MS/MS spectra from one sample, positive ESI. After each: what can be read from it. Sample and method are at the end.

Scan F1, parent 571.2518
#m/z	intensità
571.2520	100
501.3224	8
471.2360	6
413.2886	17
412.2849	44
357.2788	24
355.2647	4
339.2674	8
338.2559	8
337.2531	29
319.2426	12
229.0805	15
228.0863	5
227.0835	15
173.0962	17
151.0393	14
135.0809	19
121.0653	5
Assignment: No confident formula. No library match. Elutes at 494 s.

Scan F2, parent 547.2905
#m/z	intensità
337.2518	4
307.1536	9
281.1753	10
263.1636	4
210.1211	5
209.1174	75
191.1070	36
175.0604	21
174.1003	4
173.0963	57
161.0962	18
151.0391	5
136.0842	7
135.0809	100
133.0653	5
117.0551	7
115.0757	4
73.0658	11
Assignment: Best ion formula, uncertain: C30H43O9+. This ion alone may not settle the call. Elutes at 492 s.
Peak formulas, by exact mass: 73.0658 C4H9O+; 117.0551 C5H9O3+; 133.0653 C9H9O+; 151.0391 C8H7O3+; 161.0962 C11H13O+; 173.0963 C12H13O+; 175.0604 C7H11O5+; 191.1070 C12H15O2+; 209.1174 C12H17O3+; 281.1753 C16H25O4+; 307.1536 C17H23O5+; 337.2518 C24H33O+

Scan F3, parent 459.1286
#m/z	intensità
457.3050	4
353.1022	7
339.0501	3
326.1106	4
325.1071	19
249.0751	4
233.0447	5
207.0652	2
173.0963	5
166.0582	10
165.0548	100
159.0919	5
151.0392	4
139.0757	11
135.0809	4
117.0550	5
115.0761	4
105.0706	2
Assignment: C23H23O10+; most likely C23H22O10 as [M+H]+. No structure assigned. Elutes at 495 s.
Peak formulas, by exact mass: 117.0550 C5H9O3+; 139.0757 C8H11O2+; 165.0548 C9H9O3+; 173.0963 C12H13O+; 233.0447 C12H9O5+; 325.1071 C19H17O5+ (loss of C4H6O5); 353.1022 C20H17O6+ (loss of C3H6O4)

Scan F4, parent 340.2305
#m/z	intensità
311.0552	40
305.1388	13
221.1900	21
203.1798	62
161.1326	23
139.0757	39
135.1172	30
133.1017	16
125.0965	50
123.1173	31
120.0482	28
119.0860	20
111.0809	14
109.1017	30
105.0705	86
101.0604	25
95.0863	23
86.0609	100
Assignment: Best ion formula, uncertain: C19H34NO2S+. Elutes at 495 s.
Peak formulas, by exact mass: 86.0609 C4H8NO+; 95.0863 C7H11+; 101.0604 C5H9O2+; 105.0705 C8H9+; 109.1017 C8H13+; 111.0809 C7H11O+; 119.0860 C9H11+; 120.0482 C4H10NOS+; 123.1173 C9H15+; 125.0965 C8H13O+; 133.1017 C10H13+; 135.1172 C10H15+; 139.0757 C8H11O2+; 161.1326 C12H17+ (loss of C7H17NO2S); 203.1798 C15H23+ (loss of C4H11NO2S); 221.1900 C15H25O+ (loss of C4H9NOS)

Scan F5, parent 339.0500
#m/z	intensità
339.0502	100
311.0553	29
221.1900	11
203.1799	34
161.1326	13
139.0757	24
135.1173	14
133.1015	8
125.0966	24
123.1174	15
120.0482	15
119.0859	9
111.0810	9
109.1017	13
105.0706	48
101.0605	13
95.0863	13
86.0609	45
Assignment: Losses from the precursor: CO to 311.0553. Fragments with one fitting formula: 135.1173 C10H15+, 133.1015 C10H13+, 125.0966 C8H13O+, 123.1174 C9H15+, 119.0859 C9H11+, 111.0810 C7H11O+, 109.1017 C8H13+, 105.0706 C8H9+, 101.0605 C5H9O2+, 95.0863 C7H11+, 86.0609 C4H8NO+. No confident formula. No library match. Elutes at 496 s.

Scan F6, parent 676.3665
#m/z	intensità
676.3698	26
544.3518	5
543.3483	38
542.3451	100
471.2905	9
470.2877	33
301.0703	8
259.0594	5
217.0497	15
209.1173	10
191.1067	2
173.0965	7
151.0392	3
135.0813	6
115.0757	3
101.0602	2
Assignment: C34H55NNaO11+; most likely C34H55NO11 as [M+Na]+. No structure assigned. This ion alone may not settle the call. Elutes at 495 s.
Peak formulas, by exact mass: 173.0965 C12H13O+; 209.1173 C12H17O3+; 217.0497 C12H9O4+; 259.0594 C12H12NaO5+; 470.2877 C26H41NNaO5+; 542.3451 C30H49NNaO6+ (loss of C4H6O5); 676.3698 precursor

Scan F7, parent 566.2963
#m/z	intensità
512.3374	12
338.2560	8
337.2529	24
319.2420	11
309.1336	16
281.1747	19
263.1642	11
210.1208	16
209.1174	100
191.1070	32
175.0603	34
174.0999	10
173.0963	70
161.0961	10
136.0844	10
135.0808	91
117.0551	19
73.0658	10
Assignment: Fragments with one fitting formula: 117.0551 C5H9O3+, 73.0658 C4H9O+. No confident formula. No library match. Elutes at 494 s.

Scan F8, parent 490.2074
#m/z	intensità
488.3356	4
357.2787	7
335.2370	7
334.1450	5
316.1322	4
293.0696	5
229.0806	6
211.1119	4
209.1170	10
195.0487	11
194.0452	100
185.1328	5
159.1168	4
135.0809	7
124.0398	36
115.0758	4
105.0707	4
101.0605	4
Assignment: Fragments with one fitting formula: 124.0398 C6H6NO2+. No confident formula. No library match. Elutes at 496 s.

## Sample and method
Sample origin: Fusarium fujikuroi
Acquired on: Q Exactive
This injection: medium: low-nitrogen ICI medium (6 mM NH4NO3); material: culture extract; treatment: conditioned medium of R. solanacearum GMI1000 (ralsolamycin producer)
Dataset: Fusarium
